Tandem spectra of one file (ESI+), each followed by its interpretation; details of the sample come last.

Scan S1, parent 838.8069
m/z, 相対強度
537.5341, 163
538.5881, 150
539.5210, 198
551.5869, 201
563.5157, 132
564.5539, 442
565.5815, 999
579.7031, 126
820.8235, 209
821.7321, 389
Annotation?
Ion formula probably C53H106NO5+. The selected precursor is its M+2 isotope peak. Retention 72.4 min.

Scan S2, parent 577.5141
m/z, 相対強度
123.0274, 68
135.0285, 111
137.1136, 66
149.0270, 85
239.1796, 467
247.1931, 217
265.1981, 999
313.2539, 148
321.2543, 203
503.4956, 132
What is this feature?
Ion formula probably C37H69O4+. This scan alone may not settle the call. Retention 72.6 min.

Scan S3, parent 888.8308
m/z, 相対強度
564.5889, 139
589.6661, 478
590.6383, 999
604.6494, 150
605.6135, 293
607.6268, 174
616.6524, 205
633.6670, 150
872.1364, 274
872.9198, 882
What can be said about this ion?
Ion formula probably C57H110NO5+. This scan alone may not settle the call. Retention 72.5 min.

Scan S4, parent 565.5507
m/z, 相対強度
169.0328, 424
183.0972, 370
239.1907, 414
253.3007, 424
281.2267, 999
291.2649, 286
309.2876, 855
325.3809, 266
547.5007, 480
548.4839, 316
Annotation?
Unassigned. Retention 72.3 min.

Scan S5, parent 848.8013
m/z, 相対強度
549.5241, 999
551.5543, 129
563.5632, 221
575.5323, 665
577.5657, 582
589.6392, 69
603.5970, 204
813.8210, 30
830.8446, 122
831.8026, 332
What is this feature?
Ion formula probably C54H106NO5+. Retention 72.2 min.

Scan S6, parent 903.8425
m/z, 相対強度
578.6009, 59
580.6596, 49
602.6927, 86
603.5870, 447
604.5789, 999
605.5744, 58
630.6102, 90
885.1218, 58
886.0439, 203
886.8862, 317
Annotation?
Ion formula probably C57H111N2O5+. This ion alone may not settle the call. Retention 72.4 min.

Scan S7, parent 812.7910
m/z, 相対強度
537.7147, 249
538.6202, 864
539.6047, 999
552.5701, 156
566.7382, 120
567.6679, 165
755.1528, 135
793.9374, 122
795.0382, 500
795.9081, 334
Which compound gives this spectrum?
Ion formula probably C51H104NO5+. The selected precursor is its M+2 isotope peak. Retention 72.5 min.

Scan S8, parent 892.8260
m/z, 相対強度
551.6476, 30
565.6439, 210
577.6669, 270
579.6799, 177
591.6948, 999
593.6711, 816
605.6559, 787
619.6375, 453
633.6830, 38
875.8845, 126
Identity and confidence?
Assigned ions: 619.6375 C42H83O2+, 605.6559 C42H85O+. Ion formula probably C56H110NO6+. Retention 72.2 min.

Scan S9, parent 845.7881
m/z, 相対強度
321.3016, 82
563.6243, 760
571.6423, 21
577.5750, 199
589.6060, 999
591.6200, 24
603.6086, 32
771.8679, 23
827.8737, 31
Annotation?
Ion formula probably C55H105O5+. This scan alone may not settle the call. Some main peaks are unassigned, so the spectrum may be mixed. Retention 72.4 min.

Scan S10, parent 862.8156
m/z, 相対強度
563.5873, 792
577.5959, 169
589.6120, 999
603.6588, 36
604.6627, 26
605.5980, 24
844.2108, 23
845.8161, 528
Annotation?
Ion formula probably C55H108NO5+. This scan alone may not settle the call. Retention 72.4 min.

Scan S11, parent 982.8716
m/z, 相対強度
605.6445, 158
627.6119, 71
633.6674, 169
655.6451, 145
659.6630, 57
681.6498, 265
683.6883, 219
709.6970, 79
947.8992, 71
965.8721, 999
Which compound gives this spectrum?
Fragments: 683.6883 C44H91O4+, 681.6498 C47H85O2+. Ion formula probably C63H116NO6+. Class: Glycerolipids. Retention 72.3 min.

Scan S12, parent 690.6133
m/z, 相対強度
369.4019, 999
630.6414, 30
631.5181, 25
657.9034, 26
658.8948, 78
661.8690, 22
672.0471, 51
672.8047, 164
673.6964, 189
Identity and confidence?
Ion formula probably C47H80NO2+. This scan alone may not settle the call. Some main peaks are unassigned, so the spectrum may be mixed. Retention 72.2 min.

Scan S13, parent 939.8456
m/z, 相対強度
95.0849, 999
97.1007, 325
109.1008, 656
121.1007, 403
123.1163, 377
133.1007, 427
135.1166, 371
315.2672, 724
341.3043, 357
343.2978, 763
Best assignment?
By mass alone: 135.1166 C10H15+, 133.1007 C10H13+, 123.1163 C9H15+, 121.1007 C9H13+, 109.1008 C8H13+, 97.1007 C7H13+, 95.0849 C7H11+. Retention 72.3 min.

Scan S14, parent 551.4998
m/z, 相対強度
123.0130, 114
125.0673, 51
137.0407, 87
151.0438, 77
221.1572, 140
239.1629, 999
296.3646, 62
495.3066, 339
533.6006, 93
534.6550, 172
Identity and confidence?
Composition C35H67O4+; not identified further. Class: Glycerolipids. This scan alone may not settle the call. Retention 72.3 min.

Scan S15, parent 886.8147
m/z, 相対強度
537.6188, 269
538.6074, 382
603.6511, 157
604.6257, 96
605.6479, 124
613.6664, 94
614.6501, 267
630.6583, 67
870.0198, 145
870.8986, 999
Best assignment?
Ion formula probably C57H108NO5+. This scan alone may not settle the call. Retention 72.2 min.

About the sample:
Organism or sample type: Homo sapiens
Mass spectrometer: LTQ Orbitrap Velos
Sample: method: lipidomics, positive mode; treatment: MERS-CoV delta35 mutant infection; material: Calu-3 2B4 cells; time: 0 hours
Study: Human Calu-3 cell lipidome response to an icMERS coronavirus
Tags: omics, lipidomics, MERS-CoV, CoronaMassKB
